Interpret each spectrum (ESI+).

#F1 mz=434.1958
86.0960 76 C5H12N+
109.1007 34 C8H13+
120.0806 36
143.1178 70 C7H15N2O+
144.0115 23 C5H6NO2S+
162.0221 65 C5H8NO3S+
173.1288 100 C8H17N2O2+
188.0709 27 C11H10NO2+
201.1234 25 C9H17N2O3+
243.1339 25 C11H19N2O4+ loss of C7H13NO3S
Ion C18H32N3O7S+, likely [M+H]+ of C18H31N3O7S; structure open. Class: Carboxylic acids and derivatives. This scan alone may not settle the call. Confidence 0.87. Eluted at 4.1 min.
Candidates for C18H31N3O7S [M+H]+, with the chance of each: CCCCCC(CC=O)SCC(NC(=O)CCC(N)C(=O)O)C(=O)NCC(=O)O: 0.26 | something else: 0.74

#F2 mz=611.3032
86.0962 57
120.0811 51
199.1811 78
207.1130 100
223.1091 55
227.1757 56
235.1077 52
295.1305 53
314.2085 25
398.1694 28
Fragments with one fitting formula: 86.0962 C5H12N+. Possible markers: 86.0962 (leucine or isoleucine immonium). No confident formula. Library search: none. Eluted at 4.2 min.

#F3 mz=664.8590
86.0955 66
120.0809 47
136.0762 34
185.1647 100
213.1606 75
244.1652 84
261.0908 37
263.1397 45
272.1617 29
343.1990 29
Fragments with one fitting formula: 136.0762 C8H10NO+, 86.0955 C5H12N+. Possible markers: 136.0762 (tyrosine immonium), 86.0955 (leucine or isoleucine immonium). No confident formula. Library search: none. Eluted at 4.2 min.

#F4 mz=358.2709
85.0281 7 C4H5O2+
86.0957 100 C5H12N+
110.0714 7 C5H8N3+
120.0800 11
129.1006 6
151.1103 6
188.0366 6
199.1809 43 C11H23N2O+ loss of C7H13NO3
227.1752 6 C12H23N2O2+ loss of C6H13NO2
245.1872 17 C15H23N3+•
Ion C18H36N3O4+, likely [M+H]+ of C18H35N3O4; structure open. Confidence 0.92. Eluted at 4.2 min.
Candidates for C18H35N3O4 [M+H]+, with the chance of each: Leu-leu-leu, CC(C)CC(N)C(=O)NC(CC(C)C)C(=O)NC(CC(C)C)C(=O)O: 0.15 | Ile-Ile-Ile, CCC(C)C(N)C(=O)NC(C(=O)NC(C(=O)O)C(C)CC)C(C)CC: 0.04 | something else: 0.81

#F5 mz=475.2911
86.0958 26 C5H12N+
120.0810 19
143.1183 6 C7H15N2O+
159.0912 7 C10H11N2+
185.1652 23 C10H21N2O+
201.1237 11 C9H17N2O3+
229.1556 13 C11H21N2O3+
263.1399 100 C14H19N2O3+
264.1442 15
302.1491 7 C16H20N3O3+ loss of C9H19NO2
Ion formula probably C25H39N4O5+. Confidence 0.68. Eluted at 4.3 min.

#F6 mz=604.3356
86.0956 100 C5H12N+
120.0811 98
185.1647 98 C10H21N2O+
201.1242 55 C9H17N2O3+
213.1603 67 C11H21N2O2+
215.1387 74 C10H19N2O3+
229.1203 50 C13H15N3O+•
229.1563 47 C14H19N3+•
243.1339 83 C11H19N2O4+
261.0905 50
Ion formula probably C27H50N5O8S+. This scan alone may not settle the call. Confidence 0.68. Eluted at 4.3 min.

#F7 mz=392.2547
86.0962 100 C5H12N+
110.0708 14 C5H8N3+
120.0812 87
143.1188 16
167.0834 10
185.0923 13 C8H13N2O3+
199.1805 45 C11H23N2O+ loss of C10H11NO3
245.1285 10 C14H17N2O2+ loss of C7H17NO2
279.1742 11 C20H23O+ loss of CH11N3O3
314.1513 14
Tentatively Leu-Leu-Phe, CC(C)CC(N)C(=O)NC(CC(C)C)C(=O)NC(Cc1ccccc1)C(=O)O or a related isomer (C21H33N3O4, [M+H]+). Confidence 0.50. Eluted at 4.4 min.
Candidates for C21H33N3O4 [M+H]+, with the chance of each: Leu-Leu-Phe, CC(C)CC(N)C(=O)NC(CC(C)C)C(=O)NC(Cc1ccccc1)C(=O)O: 0.23 | Ile-Leu-Phe, CCC(C)C(N)C(=O)NC(CC(C)C)C(=O)NC(Cc1ccccc1)C(=O)O: 0.09 | Leu-Phe-Leu, CC(C)CC(N)C(=O)NC(Cc1ccccc1)C(=O)NC(CC(C)C)C(=O)O: 0.08 | Leu-Ile-Phe, CCC(C)C(NC(=O)C(N)CC(C)C)C(=O)NC(Cc1ccccc1)C(=O)O: 0.05 | Ile-Ile-Phe, CCC(C)C(N)C(=O)NC(C(=O)NC(Cc1ccccc1)C(=O)O)C(C)CC: 0.04 | something else: 0.51

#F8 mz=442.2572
86.0963 17 C5H12N+
104.1073 16 C5H14NO+
110.0715 4
120.0821 7
124.9995 6 C2H6O4P+
184.0740 100 C5H15NO4P+
185.0780 7
258.1117 5
424.2461 5 C19H39NO7P+ loss of H2O
442.2540 12 precursor
A weak lead: LPC 11:0;O, C19H40NO8P, [M+H]+. Confidence 0.61. Eluted at 4.4 min.

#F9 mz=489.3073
86.0956 67 C5H12N+
116.0704 31 C5H10NO2+
120.0808 100
129.1019 24
159.0928 21
199.1826 50
227.1756 25 C12H23N2O2+
229.1561 79 C14H19N3+•
233.1667 49
263.1402 50 C17H17N3+•
Ion C26H41N4O5+, likely [M+H]+ of C26H40N4O5; structure open. Confidence 0.83. Eluted at 4.4 min.

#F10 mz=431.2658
86.0958 58 C5H12N+
120.0807 18
132.0812 8 C9H10N+
146.0596 8 C9H8NO+
159.0933 17
188.0714 100 C11H10NO2+
189.0746 11
199.1812 51 C11H23N2O+
205.0978 30 C11H13N2O2+
318.1815 12 C17H24N3O3+ loss of C6H11NO
Tentatively CCC(C)C(NC(=O)C(N)CC(C)C)C(=O)NC(Cc1c[nH]c2ccccc12)C(=O)O or a related isomer (C23H34N4O4, [M+H]+). Confidence 0.52. Eluted at 4.4 min.
Candidates for C23H34N4O4 [M+H]+, with the chance of each: CC(C)CC(N)C(=O)NC(CC(C)C)C(=O)NC(Cc1c[nH]c2ccccc12)C(=O)O: 0.17 | CCC(C)C(N)C(=O)NC(CC(C)C)C(=O)NC(Cc1c[nH]c2ccccc12)C(=O)O: 0.04 | CCC(C)C(NC(=O)C(N)CC(C)C)C(=O)NC(Cc1c[nH]c2ccccc12)C(=O)O: 0.03 | something else: 0.76

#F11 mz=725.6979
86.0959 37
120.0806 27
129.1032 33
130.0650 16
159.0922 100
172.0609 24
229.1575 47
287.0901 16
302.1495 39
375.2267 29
Fragments with one fitting formula: 130.0650 C9H8N+, 86.0959 C5H12N+. Possible markers: 130.0650 (indole methylene), 86.0959 (leucine or isoleucine immonium). No confident formula. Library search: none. Eluted at 4.5 min.

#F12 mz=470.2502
84.0441 7 C4H6NO+
86.0955 22 C5H12N+
104.1072 21 C5H14NO+
120.0806 8
124.9994 6 C2H6O4P+
129.1012 10
184.0739 100 C5H15NO4P+
199.1796 8
227.1761 8
470.2514 16 precursor
A weak lead: LPC 12:1;O2, C20H40NO9P, [M+H]+. Confidence 0.53. Eluted at 4.6 min.

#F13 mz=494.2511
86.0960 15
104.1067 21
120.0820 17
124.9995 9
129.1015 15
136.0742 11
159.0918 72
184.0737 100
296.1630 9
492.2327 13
Fragments with one fitting formula: 104.1067 C5H14NO+, 86.0960 C5H12N+. Possible markers: 104.1067 (choline). No confident formula. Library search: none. Eluted at 4.7 min.

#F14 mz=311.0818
92.0490 13 C6H6N+ (piece *c1ccc(N)cc1)
108.0441 35 C6H6NO+
154.0616 9 C6H8N3O2+ (piece *Nc1cc(OC)nc(OC)n1)
155.0690 7
156.0114 35 C6H6NO2S+ (piece *S(=O)(=O)c1ccc(N)cc1)
156.0770 100 C6H10N3O2+ (piece *Nc1cc(OC)nc(OC)n1)
173.0588 8
218.0234 10 C6H8N3O4S+ (piece *S(=O)(=O)Nc1cc(OC)nc(OC)n1)
245.1040 11 C12H13N4O2+ loss of H2O2S
311.0817 18 precursor
Likely Sulfadimethoxine, COc1cc(NS(=O)(=O)c2ccc(N)cc2)nc(OC)n1 (C12H14N4O4S, [M+H]+). Class: Benzene and substituted derivatives. Confidence 0.79. Eluted at 4.8 min.
Candidates for C12H14N4O4S [M+H]+, with the chance of each: Sulfadimethoxine, COc1cc(NS(=O)(=O)c2ccc(N)cc2)nc(OC)n1: 0.79 | sulphamoprine, COc1cc(OC)nc(NS(=O)(=O)c2ccc(N)cc2)n1: 0.09 | Sulfadoxine, COc1ncnc(NS(=O)(=O)c2ccc(N)cc2)c1OC: 0.05 | something else: 0.07

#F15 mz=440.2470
93.0689 20 C7H9+
105.0697 24 C8H9+
119.0861 26 C9H11+
121.1013 29 C9H13+
131.0857 39 C10H11+
132.0109 89 C4H6NO2S+
133.1010 22 C10H13+
145.1018 35 C11H13+
159.1178 27
286.1106 100 C13H20NO4S+ loss of C10H18O
Ion C23H38NO5S+, likely [M+H]+ of C23H37NO5S; structure open. Confidence 0.87. Eluted at 5.1 min.
Candidates, with the chance of each: LTE4, CCCCCC=CCC=CC=CC=CC(SCC(N)C(=O)O)C(O)CCCC(=O)O as [M+H]+: 0.06 | 14,15-LTE4 (LMFA03020033), CCCCCC(O)C(C=CC=CC=CCC=CCCCC(=O)O)SCC(N)C(=O)O as [M+H]+: 0.05 | eLTB3, CCCCCC=CCC(O)CC=CC=CC(SCC(N)C(=O)O)C(O)CCCC(=O)O as [M+H-H2O]+: 0.03 | something else: 0.86

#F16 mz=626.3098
162.0217 34 C5H8NO3S+
179.0491 57
233.0595 27
301.2193 8 C17H33O2S+
308.0912 35
317.2130 8 C17H33O3S+
319.2266 9 C20H31O3+
541.0131 11
623.0309 100
624.0351 31
Ion formula probably C30H48N3O9S+. Class: Carboxylic acids and derivatives. Confidence 0.55. Eluted at 5.1 min.

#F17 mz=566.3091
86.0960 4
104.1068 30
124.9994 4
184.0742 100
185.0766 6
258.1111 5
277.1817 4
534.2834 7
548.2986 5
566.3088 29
Ion formula probably C26H49NO10P+. Eluted at 5.2 min.

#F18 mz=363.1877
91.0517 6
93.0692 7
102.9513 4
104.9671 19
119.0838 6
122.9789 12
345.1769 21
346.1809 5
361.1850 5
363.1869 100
Neutral losses: H2O to 345.1769. Fragments with one fitting formula: 93.0692 C7H9+. No confident formula. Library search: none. Eluted at 5.2 min.

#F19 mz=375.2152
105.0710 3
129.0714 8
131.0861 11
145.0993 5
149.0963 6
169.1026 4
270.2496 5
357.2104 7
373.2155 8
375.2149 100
Ion C20H32NaO5+, likely [M+Na]+ of C20H32O5; structure open. Eluted at 5.2 min.

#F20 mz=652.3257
109.1003 17 C8H13+
137.0948 28 C7H11N3+•
162.0221 35 C5H8NO3S+
179.0486 100
233.0603 45
308.0929 53
327.2342 12 C19H35O2S+
345.2434 18
523.2856 12
577.2888 11
Ion formula probably C32H50N3O9S+. This scan alone may not settle the call. Confidence 0.67. Eluted at 5.3 min.
Candidates for C32H49N3O9S [M+H]+, with the chance of each: CCC=CCC=CCC(O)C(C=CC=CC=CCCCCCC(=O)O)SCC(NC(=O)CCC(N)C(=O)O)C(=O)NCC(=O)O (in silico): 0.07 | CCCCCCCc1ccc(CC=CC(SCC(NC(=O)CCC(N)C(=O)O)C(=O)NCC(=O)O)C(O)CCCC(=O)O)cc1: 0.05 | CCC=CCC(=O)CC(C=CCC=CCC=CCCCCCC(=O)O)SCC(NC(=O)CCC(N)C(=O)O)C(=O)NCC(=O)O: 0.03 | something else: 0.85

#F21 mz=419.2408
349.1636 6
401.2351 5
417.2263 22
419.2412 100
Ion formula probably C22H36NaO6+. Eluted at 5.4 min.

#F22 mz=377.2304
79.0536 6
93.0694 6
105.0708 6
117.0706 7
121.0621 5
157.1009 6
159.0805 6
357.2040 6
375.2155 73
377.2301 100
Ion C20H34NaO5+, likely [M+Na]+ of C20H34O5; structure open. Eluted at 5.5 min.

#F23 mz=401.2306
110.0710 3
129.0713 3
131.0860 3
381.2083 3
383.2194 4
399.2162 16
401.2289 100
Composition C22H34NaO5+; not identified further. This scan alone may not settle the call. Eluted at 5.5 min.

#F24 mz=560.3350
86.0960 4
104.1067 22 C5H14NO+
125.0005 5 C2H6O4P+
184.0740 100 C5H15NO4P+
185.0771 7
542.3258 3
560.3351 20 precursor
Ion C28H51NO8P+, likely [M+H]+ of C28H50NO8P; structure open. Class: Glycerophospholipids. Confidence 0.99. Eluted at 5.5 min.

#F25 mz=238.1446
108.0810 4 C7H10N+ loss of C6H10O3
109.0641 10 C7H9O+ loss of C6H11NO2
119.0850 5 C9H11+ loss of C4H9NO3
136.1120 30 C9H14N+ loss of C4H6O3
137.0959 5 C9H13O+ loss of C4H7NO2
148.0758 18 C9H10NO+ loss of C4H10O2
150.1278 4
178.1232 100 C11H16NO+ loss of C2H4O2
179.1266 11
238.1433 9 precursor
Ion C13H20NO3+, likely [M+H]+ of C13H19NO3; structure open. Confidence 0.86. Eluted at 5.5 min.

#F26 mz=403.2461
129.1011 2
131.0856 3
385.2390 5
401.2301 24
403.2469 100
Ion formula probably C22H36NaO5+. Eluted at 5.6 min.

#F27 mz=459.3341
91.0533 7 C7H7+
112.0870 12 C5H10N3+
116.0705 23 C5H10NO2+
157.1040 6
158.0923 24 C6H12N3O2+
175.1189 34 C6H15N4O2+
400.2856 10 C25H38NO3+ loss of CH5N3
423.2117 15
457.3296 8
459.3334 100
Ion C26H43N4O3+, likely [M+H]+ of C26H42N4O3; structure open. Confidence 0.88. Eluted at 5.7 min.

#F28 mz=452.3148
86.0964 18 C5H12N+
104.1067 100 C5H14NO+
105.1104 9
124.9999 41 C2H6O4P+
166.0622 5 C5H13NO3P+
184.0740 94 C5H15NO4P+
185.0764 7
452.3139 42 precursor
A weak lead: LPC O-14:1, C22H46NO6P, [M+H]+. Confidence 0.57. Eluted at 5.9 min.

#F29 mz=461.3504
112.0865 8 C5H10N3+
116.0718 12
130.0951 11
133.0996 8
147.1165 10 C11H15+
158.0935 16
175.1202 36
402.3017 13 C25H40NO3+ loss of CH5N3
444.3251 6
461.3492 100 precursor
Ion C26H45N4O3+, likely [M+H]+ of C26H44N4O3; structure open. Confidence 0.83. Eluted at 5.9 min.

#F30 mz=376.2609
208.1451 4
209.1301 14
218.1298 8 C14H18O2+•
275.1776 8
292.2029 23
293.1875 16 C19H23N3+•
294.1887 3
302.1870 32
303.1890 5
376.2598 100 precursor
Likely CC(C)(C)C(=O)Nc1cc(NC(=O)C(C)(C)C)cc(NC(=O)C(C)(C)C)c1 (C21H33N3O3, [M+H]+). Confidence 0.70. Eluted at 6.0 min.
Candidates for C21H33N3O3 [M+H]+, with the chance of each: CC(C)(C)C(=O)Nc1cc(NC(=O)C(C)(C)C)cc(NC(=O)C(C)(C)C)c1: 0.70 | something else: 0.30

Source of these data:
Organism or sample type: Kyphosus hawaiiensis
Instrument: maXis
Study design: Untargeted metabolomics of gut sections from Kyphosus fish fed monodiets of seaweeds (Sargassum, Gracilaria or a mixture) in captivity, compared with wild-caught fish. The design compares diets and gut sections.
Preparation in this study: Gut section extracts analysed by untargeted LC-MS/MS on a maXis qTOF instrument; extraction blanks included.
Material: pyloric caeca
Treatment: wild diet
Setting: wild-caught
Dataset: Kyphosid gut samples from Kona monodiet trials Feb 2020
Keywords: fish, seaweed, digestion, metabolomics
